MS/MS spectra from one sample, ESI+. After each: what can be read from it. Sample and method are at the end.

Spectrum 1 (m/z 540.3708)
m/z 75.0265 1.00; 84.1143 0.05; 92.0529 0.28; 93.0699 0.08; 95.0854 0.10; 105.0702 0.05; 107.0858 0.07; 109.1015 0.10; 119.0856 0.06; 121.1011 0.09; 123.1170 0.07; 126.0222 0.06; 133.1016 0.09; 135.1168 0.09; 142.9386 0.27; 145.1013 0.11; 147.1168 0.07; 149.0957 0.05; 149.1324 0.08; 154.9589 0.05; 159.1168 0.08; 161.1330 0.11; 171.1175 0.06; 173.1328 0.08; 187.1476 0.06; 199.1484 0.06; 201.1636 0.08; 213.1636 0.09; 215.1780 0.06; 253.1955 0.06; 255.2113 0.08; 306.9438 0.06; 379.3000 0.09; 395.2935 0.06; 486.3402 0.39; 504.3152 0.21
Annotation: Tentative composition C30H54NO5S+. (p = 0.64). RT 5.2 min.
Fragment ions: 486.3402 = C30H48NO2S+; 395.2935 = C27H39O2+; 379.3000 = C27H39O+; 255.2113 = C19H27+; 253.1955 = C19H25+; 213.1636 = C16H21+; 201.1636 = C15H21+; 199.1484 = C15H19+; 187.1476 = C14H19+; 173.1328 = C13H17+; 171.1175 = C13H15+; 161.1330 = C12H17+; 159.1168 = C12H15+; 149.1324 = C11H17+; 149.0957 = C10H13O+; 147.1168 = C11H15+; 145.1013 = C11H13+; 135.1168 = C10H15+; 133.1016 = C10H13+; 126.0222 = C2H8NO3S+; 123.1170 = C9H15+; 121.1011 = C9H13+; 119.0856 = C9H11+; 109.1015 = C8H13+; 107.0858 = C8H11+; 105.0702 = C8H9+; 95.0854 = C7H11+; 93.0699 = C7H9+; 92.0529 = C3H10NS+; 75.0265 = C3H7S+

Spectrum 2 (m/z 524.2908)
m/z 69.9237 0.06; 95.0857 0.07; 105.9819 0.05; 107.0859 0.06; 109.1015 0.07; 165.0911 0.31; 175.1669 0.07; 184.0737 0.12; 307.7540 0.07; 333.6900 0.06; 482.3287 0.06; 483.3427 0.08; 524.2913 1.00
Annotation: By mass alone: 109.1015 C8H13+, 107.0859 C8H11+, 95.0857 C7H11+. Formula: undetermined. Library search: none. RT 6.4 min.

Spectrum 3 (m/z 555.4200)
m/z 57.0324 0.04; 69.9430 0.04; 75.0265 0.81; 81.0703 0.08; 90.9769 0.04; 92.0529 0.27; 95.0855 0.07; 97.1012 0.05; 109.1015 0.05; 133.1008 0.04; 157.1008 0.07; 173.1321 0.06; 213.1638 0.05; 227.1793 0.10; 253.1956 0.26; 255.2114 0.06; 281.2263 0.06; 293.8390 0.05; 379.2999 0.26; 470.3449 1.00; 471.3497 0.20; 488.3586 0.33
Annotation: By mass alone: 173.1321 C13H17+, 157.1008 C12H13+, 95.0855 C7H11+, 81.0703 C6H9+. Formula: undetermined. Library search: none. RT 5.9 min.

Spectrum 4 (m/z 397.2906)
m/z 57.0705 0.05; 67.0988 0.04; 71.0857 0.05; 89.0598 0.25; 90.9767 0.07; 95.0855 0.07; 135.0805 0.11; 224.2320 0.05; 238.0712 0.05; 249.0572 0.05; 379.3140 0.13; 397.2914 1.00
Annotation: By mass alone: 95.0855 C7H11+, 89.0598 C4H9O2+, 71.0857 C5H11+, 57.0705 C4H9+. Formula: undetermined. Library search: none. RT 6.4 min.

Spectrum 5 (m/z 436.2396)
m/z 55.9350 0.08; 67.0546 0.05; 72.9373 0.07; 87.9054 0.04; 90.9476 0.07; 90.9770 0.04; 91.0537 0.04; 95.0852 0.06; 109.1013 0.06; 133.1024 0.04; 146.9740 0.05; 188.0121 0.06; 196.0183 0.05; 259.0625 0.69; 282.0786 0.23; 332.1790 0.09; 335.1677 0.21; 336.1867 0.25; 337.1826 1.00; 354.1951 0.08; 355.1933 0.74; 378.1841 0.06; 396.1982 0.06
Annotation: By mass alone: 109.1013 C8H13+, 95.0852 C7H11+. Formula: undetermined. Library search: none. RT 6.9 min.

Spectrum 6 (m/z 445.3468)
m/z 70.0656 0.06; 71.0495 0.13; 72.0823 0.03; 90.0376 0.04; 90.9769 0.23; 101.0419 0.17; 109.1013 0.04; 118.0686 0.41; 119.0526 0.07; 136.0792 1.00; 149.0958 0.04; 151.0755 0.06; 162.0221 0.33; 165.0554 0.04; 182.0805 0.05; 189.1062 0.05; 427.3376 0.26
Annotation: Losses from the precursor: H2O to 427.3376. By mass alone: 71.0495 C4H7O+, 70.0656 C4H8N+. Candidate ion formulas, none certain: C24H49N2O3S+ (89% of fragment height). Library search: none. RT 7.5 min.

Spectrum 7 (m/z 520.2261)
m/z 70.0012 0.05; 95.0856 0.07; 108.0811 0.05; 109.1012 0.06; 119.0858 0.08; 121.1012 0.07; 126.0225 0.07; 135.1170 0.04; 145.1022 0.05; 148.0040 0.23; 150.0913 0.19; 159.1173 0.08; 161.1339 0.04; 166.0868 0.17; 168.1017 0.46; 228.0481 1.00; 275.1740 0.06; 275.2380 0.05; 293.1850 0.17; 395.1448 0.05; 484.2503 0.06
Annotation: By mass alone: 159.1173 C12H15+, 121.1012 C9H13+, 119.0858 C9H11+, 109.1012 C8H13+, 95.0856 C7H11+. Formula: undetermined. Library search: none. RT 5.0 min.

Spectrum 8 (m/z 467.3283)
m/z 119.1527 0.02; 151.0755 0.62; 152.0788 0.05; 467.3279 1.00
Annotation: Tentatively the lipid FA 18:2 amide of tryptophan (C29H42N2O3, [M+H]+). This scan alone may not settle the call. (p = 0.67). RT 7.5 min.
Fragment ions: 467.3279 = precursor; 151.0755 = C9H11O2+

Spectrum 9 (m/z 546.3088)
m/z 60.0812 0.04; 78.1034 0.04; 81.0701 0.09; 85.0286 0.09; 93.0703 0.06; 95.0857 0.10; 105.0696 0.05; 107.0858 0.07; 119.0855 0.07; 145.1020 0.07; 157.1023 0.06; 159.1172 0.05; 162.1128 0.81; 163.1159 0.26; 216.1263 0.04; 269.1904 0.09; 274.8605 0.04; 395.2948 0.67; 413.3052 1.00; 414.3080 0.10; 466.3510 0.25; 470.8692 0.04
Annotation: The ion is C27H48NO8S+. RT 5.3 min.

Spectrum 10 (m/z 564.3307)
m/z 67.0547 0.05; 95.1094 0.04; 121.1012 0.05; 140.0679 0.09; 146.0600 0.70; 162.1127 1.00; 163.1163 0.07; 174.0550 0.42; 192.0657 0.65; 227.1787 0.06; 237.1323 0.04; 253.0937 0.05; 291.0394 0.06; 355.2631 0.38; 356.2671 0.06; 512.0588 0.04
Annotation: Likely formula C34H45NO6 ([M+H]+, ion C34H46NO6+). (p = 0.88). RT 5.9 min.
Fragment ions: 355.2631 = C24H35O2+; 227.1787 = C17H23+; 192.0657 = C10H10NO3+; 174.0550 = C10H8NO2+; 162.1127 = C7H16NO3+; 146.0600 = C9H8NO+; 121.1012 = C9H13+; 67.0547 = C5H7+
Chance of each structure for C34H45NO6 [M+H]+: CC(CCC(=O)O)C1CCC2C3C(=O)CC4CC(OC(=O)CC5C(=O)Nc6ccccc65)CCC4(C)C3CCC12C (in silico) (14%); CC(CCC(=O)O)C1CCC2C3CCC4CC(OC(=O)CC5C(=O)Nc6ccccc65)CCC4(C)C3CC(=O)C12C (in silico) (5%); none of these (81%)
